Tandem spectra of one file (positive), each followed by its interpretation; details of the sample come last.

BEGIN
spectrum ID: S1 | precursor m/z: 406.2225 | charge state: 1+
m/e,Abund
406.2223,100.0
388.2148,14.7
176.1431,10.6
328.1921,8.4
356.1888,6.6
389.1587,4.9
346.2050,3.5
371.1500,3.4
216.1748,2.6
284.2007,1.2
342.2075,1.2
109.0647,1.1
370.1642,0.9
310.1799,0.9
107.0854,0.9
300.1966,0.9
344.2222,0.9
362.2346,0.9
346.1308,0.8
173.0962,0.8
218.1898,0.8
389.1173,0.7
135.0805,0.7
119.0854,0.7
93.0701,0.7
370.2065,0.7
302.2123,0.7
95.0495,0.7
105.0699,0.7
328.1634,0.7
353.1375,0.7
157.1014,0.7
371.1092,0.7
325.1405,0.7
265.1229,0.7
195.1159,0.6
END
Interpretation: Ion formula probably C22H32NO6+. Observed at 5.0 min.

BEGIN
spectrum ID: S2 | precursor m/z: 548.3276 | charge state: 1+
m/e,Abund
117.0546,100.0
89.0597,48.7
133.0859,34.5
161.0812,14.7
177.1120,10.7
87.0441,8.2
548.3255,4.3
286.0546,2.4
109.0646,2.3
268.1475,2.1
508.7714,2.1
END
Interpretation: [M+NH4]+ of C23H46O13, probably COC(=O)COCCOCCOCCOCCOCCOCCOCCOCCOCCOCCO. Class: Carboxylic acids and derivatives. Confidence 0.73. Observed at 5.0 min.
Ranked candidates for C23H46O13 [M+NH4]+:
  COC(=O)COCCOCCOCCOCCOCCOCCOCCOCCOCCOCCO 73%
  O=C(O)CCOCCOCCOCCOCCOCCOCCOCCOCCOCCOCCO 4%
  something else 23%

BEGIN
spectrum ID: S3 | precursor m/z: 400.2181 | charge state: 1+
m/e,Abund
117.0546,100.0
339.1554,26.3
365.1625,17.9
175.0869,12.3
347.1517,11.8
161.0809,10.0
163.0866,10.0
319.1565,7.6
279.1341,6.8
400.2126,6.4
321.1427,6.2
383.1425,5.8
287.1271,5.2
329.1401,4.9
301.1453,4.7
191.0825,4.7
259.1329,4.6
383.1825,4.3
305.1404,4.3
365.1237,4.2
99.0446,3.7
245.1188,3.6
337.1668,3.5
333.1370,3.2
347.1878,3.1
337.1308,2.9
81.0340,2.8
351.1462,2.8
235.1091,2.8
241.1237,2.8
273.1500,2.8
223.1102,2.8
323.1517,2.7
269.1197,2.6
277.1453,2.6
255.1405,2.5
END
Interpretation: By mass alone: 161.0809 C7H13O4+, 117.0546 C5H9O3+. Observed at 5.0 min.

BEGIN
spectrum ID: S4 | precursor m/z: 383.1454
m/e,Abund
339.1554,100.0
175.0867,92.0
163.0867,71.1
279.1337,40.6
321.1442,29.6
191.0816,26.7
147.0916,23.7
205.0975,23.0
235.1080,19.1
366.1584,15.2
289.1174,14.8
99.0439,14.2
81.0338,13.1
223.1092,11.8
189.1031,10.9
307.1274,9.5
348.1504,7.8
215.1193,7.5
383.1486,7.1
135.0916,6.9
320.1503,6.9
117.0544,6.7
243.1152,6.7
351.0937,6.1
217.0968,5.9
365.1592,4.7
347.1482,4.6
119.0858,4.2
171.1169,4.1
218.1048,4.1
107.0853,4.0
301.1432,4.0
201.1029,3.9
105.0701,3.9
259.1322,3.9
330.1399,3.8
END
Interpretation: Mass differences fit CO2 to 339.1554. By mass alone: 147.0916 C9H11N2+, 99.0439 C5H7O2+, 81.0338 C5H5O+. Formula candidates: C17H23N2O8+ (80% of fragment height). Observed at 5.1 min.

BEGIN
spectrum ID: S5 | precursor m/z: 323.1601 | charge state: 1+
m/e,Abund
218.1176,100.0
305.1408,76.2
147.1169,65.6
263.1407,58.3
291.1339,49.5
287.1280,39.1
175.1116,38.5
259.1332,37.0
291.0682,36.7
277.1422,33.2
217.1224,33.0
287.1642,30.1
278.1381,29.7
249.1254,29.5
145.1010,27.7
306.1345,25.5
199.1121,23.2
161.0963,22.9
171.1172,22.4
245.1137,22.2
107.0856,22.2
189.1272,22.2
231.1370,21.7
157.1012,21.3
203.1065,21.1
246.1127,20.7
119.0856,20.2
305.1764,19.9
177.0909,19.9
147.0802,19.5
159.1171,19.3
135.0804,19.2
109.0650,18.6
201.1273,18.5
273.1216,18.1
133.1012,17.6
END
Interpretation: Mass differences fit NH3 to 306.1345, CH4O to 291.1339, CH3NO to 278.1381, C6H6 to 245.1137. By mass alone: 171.1172 C13H15+, 147.1169 C11H15+, 145.1010 C11H13+. Observed at 5.1 min.

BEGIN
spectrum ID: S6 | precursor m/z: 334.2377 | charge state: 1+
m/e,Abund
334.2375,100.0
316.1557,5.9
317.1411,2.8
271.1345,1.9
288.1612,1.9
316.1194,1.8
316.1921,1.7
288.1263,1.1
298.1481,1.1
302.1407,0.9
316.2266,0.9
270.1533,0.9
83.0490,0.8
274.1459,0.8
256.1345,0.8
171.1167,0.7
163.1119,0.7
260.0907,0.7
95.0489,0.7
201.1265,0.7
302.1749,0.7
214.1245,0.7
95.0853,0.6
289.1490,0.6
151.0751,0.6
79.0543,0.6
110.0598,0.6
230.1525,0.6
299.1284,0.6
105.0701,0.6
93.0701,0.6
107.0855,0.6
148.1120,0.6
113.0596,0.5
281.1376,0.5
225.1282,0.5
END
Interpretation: Mass differences fit H2O to 316.2266. Ion formula probably C20H32NO3+. Observed at 5.1 min.

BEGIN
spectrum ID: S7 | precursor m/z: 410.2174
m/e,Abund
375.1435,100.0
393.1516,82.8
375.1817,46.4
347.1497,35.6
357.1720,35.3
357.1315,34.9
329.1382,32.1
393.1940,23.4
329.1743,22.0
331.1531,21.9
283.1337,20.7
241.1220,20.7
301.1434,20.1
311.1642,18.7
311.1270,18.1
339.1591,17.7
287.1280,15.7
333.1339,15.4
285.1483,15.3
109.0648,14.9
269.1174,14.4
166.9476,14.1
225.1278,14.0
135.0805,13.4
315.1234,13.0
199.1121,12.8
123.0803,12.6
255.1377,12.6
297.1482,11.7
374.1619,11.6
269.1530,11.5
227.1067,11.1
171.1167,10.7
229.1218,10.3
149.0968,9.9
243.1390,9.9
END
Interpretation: Ion C21H32NO7+, likely [M+NH4]+ of C21H28O7; structure open. Observed at 5.2 min.

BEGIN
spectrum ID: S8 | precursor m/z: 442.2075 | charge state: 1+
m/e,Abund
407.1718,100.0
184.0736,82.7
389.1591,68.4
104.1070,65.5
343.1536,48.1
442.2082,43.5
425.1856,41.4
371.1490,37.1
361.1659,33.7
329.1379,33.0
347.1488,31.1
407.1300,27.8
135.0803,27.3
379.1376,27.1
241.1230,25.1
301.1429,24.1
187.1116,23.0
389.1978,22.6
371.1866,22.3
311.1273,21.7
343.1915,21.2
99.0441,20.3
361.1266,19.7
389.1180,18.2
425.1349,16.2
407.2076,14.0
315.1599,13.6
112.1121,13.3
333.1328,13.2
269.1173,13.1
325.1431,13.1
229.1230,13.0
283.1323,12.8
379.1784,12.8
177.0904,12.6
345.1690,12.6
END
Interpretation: By mass alone: 135.0803 C9H11O+, 104.1070 C5H14NO+, 99.0441 C5H7O2+. Commonly read as 104.1070 (choline), though other structures fit. Observed at 5.2 min.

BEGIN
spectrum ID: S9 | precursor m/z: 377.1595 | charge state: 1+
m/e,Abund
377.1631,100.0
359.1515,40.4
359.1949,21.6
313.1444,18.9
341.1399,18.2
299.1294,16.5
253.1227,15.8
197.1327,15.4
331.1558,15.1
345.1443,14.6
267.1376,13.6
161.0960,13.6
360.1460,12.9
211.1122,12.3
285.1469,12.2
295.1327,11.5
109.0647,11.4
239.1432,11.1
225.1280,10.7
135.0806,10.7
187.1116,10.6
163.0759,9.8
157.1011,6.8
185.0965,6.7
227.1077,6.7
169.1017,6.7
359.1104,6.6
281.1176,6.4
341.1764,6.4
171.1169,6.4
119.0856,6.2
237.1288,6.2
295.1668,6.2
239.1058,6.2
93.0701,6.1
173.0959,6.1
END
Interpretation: Mass differences fit CH2O2 + H2O to 313.1444. By mass alone: 157.1011 C12H13+, 135.0806 C9H11O+, 109.0647 C7H9O+. Observed at 5.2 min.

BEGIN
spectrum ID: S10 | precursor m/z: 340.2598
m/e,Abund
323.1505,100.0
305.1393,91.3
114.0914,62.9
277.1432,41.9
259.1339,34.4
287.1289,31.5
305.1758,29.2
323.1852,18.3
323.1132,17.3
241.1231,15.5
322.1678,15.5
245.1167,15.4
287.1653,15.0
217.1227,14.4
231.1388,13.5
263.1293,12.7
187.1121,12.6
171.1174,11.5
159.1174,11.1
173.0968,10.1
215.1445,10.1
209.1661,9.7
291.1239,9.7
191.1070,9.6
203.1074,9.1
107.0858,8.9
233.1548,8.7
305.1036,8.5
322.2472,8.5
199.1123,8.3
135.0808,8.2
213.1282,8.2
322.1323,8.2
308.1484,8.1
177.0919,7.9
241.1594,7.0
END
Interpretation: Ion formula probably C18H34N3O3+. This spectrum alone may not be enough to confirm it. Much of the strong signal is not assigned to this ion. Observed at 5.2 min.

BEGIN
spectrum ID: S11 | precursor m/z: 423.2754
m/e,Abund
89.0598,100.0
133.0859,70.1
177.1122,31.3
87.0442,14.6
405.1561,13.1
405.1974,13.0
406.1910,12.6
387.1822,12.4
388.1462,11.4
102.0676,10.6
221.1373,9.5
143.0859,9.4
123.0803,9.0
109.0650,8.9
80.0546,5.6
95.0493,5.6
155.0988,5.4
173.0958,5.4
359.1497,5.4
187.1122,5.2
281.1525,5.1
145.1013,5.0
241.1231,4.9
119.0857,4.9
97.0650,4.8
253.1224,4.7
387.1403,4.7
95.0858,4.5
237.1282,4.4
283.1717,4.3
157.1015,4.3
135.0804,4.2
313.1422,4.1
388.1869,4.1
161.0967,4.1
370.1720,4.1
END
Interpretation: By mass alone: 133.0859 C6H13O3+, 89.0598 C4H9O2+, 87.0442 C4H7O2+. Commonly read as 133.0859 (polyethylene glycol unit), 89.0598 (polyethylene glycol unit), though other structures fit. Formula candidates: C24H39O6+ (63% of fragment height). Observed at 5.2 min.

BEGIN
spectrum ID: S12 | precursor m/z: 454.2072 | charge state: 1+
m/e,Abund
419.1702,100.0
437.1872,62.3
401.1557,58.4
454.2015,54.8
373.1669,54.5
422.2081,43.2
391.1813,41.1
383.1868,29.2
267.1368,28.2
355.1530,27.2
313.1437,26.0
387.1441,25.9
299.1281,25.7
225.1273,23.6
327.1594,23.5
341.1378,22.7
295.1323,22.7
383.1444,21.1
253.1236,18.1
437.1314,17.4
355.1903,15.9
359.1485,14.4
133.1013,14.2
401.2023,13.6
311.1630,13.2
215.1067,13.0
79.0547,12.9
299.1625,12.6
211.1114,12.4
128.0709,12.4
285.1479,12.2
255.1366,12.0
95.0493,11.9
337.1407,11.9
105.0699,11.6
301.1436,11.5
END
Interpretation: Mass differences fit H2O + NH3 to 419.1702. By mass alone: 133.1013 C10H13+, 128.0709 C6H10NO2+, 79.0547 C6H7+. Observed at 5.2 min.

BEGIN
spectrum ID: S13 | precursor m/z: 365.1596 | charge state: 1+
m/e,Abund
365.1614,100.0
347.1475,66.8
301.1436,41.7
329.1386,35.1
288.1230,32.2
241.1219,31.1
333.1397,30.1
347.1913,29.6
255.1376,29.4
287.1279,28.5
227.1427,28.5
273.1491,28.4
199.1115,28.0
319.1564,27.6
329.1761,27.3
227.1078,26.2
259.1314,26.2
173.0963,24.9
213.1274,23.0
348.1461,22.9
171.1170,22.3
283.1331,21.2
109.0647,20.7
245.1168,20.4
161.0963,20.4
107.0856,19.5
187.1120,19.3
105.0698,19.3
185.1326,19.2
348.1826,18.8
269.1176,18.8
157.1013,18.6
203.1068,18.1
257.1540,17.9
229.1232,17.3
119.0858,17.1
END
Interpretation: Mass differences fit 2 H2O to 329.1386, CH2O2 + H2O to 301.1436, C6H10O5 to 203.1068. The ion is C19H25O7+. Confidence 0.99. Observed at 5.3 min.

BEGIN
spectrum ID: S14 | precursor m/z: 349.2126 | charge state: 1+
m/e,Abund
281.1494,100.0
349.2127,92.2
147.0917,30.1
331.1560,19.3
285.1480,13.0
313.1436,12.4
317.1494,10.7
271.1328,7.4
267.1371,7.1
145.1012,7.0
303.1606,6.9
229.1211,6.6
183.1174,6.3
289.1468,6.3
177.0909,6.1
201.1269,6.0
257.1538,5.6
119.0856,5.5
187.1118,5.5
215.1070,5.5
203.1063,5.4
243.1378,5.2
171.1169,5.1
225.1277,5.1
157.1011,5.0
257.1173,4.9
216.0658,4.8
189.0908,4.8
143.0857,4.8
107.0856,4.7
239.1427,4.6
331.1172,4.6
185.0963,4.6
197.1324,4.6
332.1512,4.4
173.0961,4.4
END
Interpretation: Mass differences fit C5H8 to 281.1494. Ion formula probably C19H29N2O4+. Confidence 0.58. Observed at 5.3 min.

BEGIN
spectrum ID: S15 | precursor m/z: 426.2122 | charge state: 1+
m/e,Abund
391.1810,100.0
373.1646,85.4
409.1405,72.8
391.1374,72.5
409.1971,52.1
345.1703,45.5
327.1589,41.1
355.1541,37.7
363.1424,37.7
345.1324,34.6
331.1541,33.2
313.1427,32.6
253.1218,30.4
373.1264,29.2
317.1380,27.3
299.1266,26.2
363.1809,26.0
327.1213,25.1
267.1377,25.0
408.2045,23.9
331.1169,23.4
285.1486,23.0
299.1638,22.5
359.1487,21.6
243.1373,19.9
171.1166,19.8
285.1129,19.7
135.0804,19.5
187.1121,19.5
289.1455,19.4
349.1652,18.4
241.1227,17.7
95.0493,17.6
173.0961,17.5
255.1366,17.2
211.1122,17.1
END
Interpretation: Ion C21H32NO8+, likely [M+NH4]+ of C21H28O8; structure open. Confidence 0.95. Observed at 5.3 min.

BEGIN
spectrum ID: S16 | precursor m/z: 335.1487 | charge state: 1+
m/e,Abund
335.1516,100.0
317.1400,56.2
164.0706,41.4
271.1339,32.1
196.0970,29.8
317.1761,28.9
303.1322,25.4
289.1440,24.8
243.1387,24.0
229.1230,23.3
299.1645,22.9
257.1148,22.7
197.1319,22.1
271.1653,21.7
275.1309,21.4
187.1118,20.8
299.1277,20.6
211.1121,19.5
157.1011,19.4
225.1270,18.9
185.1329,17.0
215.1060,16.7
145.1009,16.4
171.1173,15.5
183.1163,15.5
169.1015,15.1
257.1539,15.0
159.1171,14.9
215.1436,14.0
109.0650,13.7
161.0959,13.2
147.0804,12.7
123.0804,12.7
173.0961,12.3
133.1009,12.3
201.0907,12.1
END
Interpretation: Mass differences fit 2 H2O to 299.1277, CH2O2 to 289.1440, C6H10O5 to 173.0961, C6H8O6 to 159.1171. By mass alone: 171.1173 C13H15+, 157.1011 C12H13+, 145.1009 C11H13+. Observed at 5.4 min.

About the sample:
Source given for the study: environmental samples
MS platform: Q Exactive
Method: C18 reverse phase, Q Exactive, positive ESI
Extract: solid phase extraction (PPL), methanol
Material: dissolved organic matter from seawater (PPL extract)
Study: Lab ETNP 2017 and 2018
Repository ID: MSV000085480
